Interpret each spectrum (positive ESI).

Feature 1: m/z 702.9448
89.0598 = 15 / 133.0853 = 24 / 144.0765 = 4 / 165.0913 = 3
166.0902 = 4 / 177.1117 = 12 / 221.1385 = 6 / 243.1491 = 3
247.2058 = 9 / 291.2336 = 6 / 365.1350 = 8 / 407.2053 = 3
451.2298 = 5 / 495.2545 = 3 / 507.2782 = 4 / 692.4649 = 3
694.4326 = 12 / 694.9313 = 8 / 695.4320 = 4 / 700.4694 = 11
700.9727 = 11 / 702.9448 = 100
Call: Low-mass fragments fit 89.0598 C4H9O2+. Commonly read as 89.0598 (polyethylene glycol unit), though other structures fit. No confident formula. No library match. Observed at 6.1 min.

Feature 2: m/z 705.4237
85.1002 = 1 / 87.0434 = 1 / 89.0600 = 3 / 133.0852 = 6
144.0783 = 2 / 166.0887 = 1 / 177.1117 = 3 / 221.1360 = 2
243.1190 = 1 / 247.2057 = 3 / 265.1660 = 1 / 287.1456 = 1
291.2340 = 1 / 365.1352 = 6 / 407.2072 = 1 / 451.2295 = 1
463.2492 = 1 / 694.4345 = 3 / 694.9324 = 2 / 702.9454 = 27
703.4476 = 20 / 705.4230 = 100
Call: Low-mass fragments fit 89.0600 C4H9O2+, 87.0434 C4H7O2+. No confident formula. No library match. Observed at 6.1 min.

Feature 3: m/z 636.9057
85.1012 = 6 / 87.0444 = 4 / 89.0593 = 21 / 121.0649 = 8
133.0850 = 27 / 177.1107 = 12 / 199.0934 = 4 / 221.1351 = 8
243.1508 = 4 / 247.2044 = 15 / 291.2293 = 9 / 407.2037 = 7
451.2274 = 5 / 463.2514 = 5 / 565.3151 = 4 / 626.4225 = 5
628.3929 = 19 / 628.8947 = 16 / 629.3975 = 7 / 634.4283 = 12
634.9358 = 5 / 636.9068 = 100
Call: Low-mass fragments fit 121.0649 C8H9O+, 89.0593 C4H9O2+, 87.0444 C4H7O2+, 85.1012 C6H13+. Commonly read as 89.0593 (polyethylene glycol unit), though other structures fit. No confident formula. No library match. Observed at 6.2 min.

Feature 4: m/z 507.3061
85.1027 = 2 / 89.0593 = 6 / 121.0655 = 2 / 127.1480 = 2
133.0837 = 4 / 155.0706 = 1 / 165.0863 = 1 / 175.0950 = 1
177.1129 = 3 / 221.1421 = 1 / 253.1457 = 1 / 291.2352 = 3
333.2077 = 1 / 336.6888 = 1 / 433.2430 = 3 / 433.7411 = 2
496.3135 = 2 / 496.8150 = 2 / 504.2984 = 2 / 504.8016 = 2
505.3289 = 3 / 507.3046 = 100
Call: Low-mass fragments fit 155.0706 C8H11O3+, 127.1480 C9H19+, 121.0655 C8H9O+, 89.0593 C4H9O2+. Commonly read as 89.0593 (polyethylene glycol unit), though other structures fit. No confident formula. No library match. Observed at 6.2 min.

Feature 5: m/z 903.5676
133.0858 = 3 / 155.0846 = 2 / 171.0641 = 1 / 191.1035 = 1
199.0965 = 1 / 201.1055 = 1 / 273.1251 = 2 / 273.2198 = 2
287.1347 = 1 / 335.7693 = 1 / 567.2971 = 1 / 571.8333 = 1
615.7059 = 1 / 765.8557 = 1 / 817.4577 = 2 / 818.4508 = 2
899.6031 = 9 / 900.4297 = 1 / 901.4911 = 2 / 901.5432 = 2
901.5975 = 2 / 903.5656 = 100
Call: Ion formula probably C45H84NaO16+. This ion alone may not settle the call. Observed at 6.2 min.

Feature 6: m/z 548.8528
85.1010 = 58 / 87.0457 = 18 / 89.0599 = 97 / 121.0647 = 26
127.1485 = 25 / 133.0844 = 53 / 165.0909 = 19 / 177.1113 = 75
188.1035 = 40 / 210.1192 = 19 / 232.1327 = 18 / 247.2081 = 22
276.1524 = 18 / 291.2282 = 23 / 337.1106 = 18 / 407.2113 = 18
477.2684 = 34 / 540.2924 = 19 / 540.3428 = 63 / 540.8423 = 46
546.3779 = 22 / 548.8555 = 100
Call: Low-mass fragments fit 127.1485 C9H19+, 89.0599 C4H9O2+, 85.1010 C6H13+. Commonly read as 89.0599 (polyethylene glycol unit), though other structures fit. No confident formula. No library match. Observed at 6.2 min.

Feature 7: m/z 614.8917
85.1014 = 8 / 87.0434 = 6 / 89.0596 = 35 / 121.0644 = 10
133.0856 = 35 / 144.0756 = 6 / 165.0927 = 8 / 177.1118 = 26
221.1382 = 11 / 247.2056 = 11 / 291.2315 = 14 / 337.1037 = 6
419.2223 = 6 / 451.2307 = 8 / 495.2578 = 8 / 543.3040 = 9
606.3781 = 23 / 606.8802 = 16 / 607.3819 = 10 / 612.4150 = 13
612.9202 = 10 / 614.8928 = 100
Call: Low-mass fragments fit 144.0756 C5H10N3O2+, 89.0596 C4H9O2+, 87.0434 C4H7O2+, 85.1014 C6H13+. Commonly read as 89.0596 (polyethylene glycol unit), though other structures fit. No confident formula. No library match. Observed at 6.2 min.

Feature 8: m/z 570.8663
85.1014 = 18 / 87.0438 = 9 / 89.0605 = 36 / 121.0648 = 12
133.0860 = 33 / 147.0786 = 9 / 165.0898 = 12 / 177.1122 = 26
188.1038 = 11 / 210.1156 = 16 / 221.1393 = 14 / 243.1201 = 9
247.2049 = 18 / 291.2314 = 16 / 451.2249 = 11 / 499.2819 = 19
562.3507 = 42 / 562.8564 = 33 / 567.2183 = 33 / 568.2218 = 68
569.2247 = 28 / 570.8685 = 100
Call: Low-mass fragments fit 133.0860 C6H13O3+, 121.0648 C8H9O+, 87.0438 C4H7O2+, 85.1014 C6H13+. Commonly read as 133.0860 (polyethylene glycol unit), though other structures fit. No confident formula. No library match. Observed at 6.2 min.

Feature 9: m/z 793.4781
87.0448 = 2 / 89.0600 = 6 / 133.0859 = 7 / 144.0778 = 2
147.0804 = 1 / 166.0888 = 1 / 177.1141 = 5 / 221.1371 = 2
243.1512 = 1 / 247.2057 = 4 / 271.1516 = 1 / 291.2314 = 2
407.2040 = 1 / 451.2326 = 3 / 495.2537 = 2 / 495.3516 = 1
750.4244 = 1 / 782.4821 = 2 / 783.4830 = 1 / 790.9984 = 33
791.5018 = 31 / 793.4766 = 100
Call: Low-mass fragments fit 133.0859 C6H13O3+, 89.0600 C4H9O2+, 87.0448 C4H7O2+. Commonly read as 133.0859 (polyethylene glycol unit), 89.0600 (polyethylene glycol unit), though other structures fit. No confident formula. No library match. Observed at 6.1 min.

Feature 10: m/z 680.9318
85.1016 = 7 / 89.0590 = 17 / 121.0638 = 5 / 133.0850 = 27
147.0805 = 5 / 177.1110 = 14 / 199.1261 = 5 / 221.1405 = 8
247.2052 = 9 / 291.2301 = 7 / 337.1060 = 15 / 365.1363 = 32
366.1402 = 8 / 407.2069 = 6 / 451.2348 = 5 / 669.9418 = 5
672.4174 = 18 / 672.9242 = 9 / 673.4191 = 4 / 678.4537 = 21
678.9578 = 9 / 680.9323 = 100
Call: Low-mass fragments fit 89.0590 C4H9O2+, 85.1016 C6H13+. Commonly read as 89.0590 (polyethylene glycol unit), though other structures fit. No confident formula. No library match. Observed at 6.1 min.

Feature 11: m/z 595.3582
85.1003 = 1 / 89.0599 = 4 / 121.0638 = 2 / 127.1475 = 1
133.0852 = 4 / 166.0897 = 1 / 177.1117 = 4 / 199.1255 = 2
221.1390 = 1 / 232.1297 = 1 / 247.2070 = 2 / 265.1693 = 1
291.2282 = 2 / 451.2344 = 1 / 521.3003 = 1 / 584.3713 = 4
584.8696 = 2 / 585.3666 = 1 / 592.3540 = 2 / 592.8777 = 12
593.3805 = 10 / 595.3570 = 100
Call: Low-mass fragments fit 127.1475 C9H19+, 89.0599 C4H9O2+, 85.1003 C6H13+. Commonly read as 89.0599 (polyethylene glycol unit), though other structures fit. No confident formula. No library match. Observed at 6.2 min.

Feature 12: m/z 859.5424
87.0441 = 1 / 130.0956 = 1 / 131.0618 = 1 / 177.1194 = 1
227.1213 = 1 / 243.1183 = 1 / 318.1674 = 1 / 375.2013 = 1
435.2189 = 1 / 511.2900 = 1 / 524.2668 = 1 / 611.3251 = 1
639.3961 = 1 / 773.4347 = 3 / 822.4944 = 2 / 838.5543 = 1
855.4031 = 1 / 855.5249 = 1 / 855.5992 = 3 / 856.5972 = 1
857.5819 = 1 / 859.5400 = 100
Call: Ion formula probably C43H80NaO15+. A better scan would help confirm this. Observed at 6.2 min.

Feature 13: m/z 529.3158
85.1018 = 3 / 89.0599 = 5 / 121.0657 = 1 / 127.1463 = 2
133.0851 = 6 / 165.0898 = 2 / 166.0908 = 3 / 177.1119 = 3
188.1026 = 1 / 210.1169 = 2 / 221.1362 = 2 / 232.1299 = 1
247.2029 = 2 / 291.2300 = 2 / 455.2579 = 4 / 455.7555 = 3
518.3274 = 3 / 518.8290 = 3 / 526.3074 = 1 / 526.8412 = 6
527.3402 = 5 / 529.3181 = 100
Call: Ion formula probably C31H45O7+. A better scan would help confirm this. Observed at 6.2 min.

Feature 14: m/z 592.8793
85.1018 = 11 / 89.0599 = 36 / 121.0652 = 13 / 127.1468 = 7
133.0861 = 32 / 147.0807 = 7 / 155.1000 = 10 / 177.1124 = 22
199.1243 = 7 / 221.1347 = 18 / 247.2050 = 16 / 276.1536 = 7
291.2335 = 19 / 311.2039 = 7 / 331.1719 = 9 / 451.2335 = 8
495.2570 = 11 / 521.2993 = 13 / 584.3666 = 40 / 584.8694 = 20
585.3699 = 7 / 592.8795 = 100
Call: Low-mass fragments fit 133.0861 C6H13O3+, 121.0652 C8H9O+, 89.0599 C4H9O2+, 85.1018 C6H13+. Commonly read as 133.0861 (polyethylene glycol unit), 89.0599 (polyethylene glycol unit), though other structures fit. No confident formula. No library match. Observed at 6.2 min.

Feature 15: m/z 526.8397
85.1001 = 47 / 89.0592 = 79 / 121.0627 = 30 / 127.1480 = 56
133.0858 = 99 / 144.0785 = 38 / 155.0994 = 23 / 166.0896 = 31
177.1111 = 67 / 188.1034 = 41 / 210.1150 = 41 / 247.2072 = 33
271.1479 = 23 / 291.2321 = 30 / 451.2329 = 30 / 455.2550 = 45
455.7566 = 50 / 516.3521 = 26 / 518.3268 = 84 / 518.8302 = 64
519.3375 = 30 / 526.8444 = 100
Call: Low-mass fragments fit 127.1480 C9H19+, 89.0592 C4H9O2+. Commonly read as 89.0592 (polyethylene glycol unit), though other structures fit. No confident formula. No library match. Observed at 6.2 min.

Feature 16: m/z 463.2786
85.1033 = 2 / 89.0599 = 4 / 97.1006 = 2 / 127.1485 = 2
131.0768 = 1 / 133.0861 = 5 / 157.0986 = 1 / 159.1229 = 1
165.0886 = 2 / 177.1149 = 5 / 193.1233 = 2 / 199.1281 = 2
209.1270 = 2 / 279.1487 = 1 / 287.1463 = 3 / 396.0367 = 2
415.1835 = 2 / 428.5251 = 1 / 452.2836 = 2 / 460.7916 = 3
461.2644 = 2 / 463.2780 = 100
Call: Low-mass fragments fit 159.1229 C6H15N4O+, 133.0861 C6H13O3+, 127.1485 C9H19+, 97.1006 C7H13+, 89.0599 C4H9O2+. Commonly read as 133.0861 (polyethylene glycol unit), 89.0599 (polyethylene glycol unit), though other structures fit. No confident formula. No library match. Observed at 6.2 min.

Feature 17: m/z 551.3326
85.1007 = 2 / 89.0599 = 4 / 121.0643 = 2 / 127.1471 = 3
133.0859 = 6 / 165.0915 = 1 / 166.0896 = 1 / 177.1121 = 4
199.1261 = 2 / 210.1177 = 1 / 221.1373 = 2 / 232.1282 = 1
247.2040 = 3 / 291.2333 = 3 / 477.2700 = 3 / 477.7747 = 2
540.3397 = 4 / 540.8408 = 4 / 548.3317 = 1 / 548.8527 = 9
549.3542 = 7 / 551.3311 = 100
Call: Low-mass fragments fit 165.0915 C10H13O2+, 133.0859 C6H13O3+, 127.1471 C9H19+, 89.0599 C4H9O2+, 85.1007 C6H13+. Commonly read as 133.0859 (polyethylene glycol unit), 89.0599 (polyethylene glycol unit), though other structures fit. No confident formula. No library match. Observed at 6.2 min.

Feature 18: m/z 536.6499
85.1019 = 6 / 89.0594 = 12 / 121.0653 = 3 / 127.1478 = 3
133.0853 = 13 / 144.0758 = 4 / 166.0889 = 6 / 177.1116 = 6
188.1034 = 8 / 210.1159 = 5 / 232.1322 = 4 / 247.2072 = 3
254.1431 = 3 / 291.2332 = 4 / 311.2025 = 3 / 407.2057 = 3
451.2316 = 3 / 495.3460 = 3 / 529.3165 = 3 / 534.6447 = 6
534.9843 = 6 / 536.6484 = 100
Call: Low-mass fragments fit 144.0758 C5H10N3O2+, 127.1478 C9H19+, 121.0653 C8H9O+, 89.0594 C4H9O2+, 85.1019 C6H13+. Commonly read as 89.0594 (polyethylene glycol unit), though other structures fit. No confident formula. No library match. Observed at 6.1 min.

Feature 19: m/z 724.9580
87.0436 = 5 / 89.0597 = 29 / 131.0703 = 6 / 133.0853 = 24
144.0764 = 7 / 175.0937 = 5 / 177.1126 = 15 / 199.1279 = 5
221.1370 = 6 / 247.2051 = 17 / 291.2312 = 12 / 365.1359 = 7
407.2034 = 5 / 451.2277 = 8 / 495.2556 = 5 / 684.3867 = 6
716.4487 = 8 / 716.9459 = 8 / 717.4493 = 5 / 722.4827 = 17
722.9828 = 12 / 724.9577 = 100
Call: Low-mass fragments fit 144.0764 C5H10N3O2+, 131.0703 C6H11O3+, 89.0597 C4H9O2+, 87.0436 C4H7O2+. Commonly read as 89.0597 (polyethylene glycol unit), though other structures fit. No confident formula. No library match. Observed at 6.1 min.

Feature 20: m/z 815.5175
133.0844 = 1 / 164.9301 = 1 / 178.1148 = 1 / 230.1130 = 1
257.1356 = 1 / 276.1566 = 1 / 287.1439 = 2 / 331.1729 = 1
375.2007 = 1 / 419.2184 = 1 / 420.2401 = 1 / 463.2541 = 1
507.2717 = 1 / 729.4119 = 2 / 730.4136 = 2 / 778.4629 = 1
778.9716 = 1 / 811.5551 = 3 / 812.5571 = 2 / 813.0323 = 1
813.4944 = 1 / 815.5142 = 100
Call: Ion formula probably C41H76NaO14+. This ion alone may not settle the call. Observed at 6.2 min.

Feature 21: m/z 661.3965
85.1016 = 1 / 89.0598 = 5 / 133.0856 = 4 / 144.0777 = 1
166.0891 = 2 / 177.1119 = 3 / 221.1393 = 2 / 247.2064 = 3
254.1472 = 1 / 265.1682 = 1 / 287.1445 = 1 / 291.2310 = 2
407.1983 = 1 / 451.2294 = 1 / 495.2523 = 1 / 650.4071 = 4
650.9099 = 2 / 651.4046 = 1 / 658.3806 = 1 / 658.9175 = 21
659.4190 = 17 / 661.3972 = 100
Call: Ion formula probably C30H61O15+. Observed at 6.2 min.

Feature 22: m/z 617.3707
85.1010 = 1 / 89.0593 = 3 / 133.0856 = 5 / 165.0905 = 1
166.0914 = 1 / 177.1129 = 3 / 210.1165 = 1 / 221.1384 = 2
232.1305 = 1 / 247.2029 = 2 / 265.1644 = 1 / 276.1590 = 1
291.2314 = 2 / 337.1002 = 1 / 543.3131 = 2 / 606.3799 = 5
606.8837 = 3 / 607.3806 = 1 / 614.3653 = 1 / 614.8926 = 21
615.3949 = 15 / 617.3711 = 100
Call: Low-mass fragments fit 89.0593 C4H9O2+, 85.1010 C6H13+. Commonly read as 89.0593 (polyethylene glycol unit), though other structures fit. No confident formula. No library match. Observed at 6.2 min.

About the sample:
Sample origin: Homo sapiens
Instrument: maXis
Material: feces
Title: Danone fermentation study
Tags: fecal, fermentation, fermented foods
MassIVE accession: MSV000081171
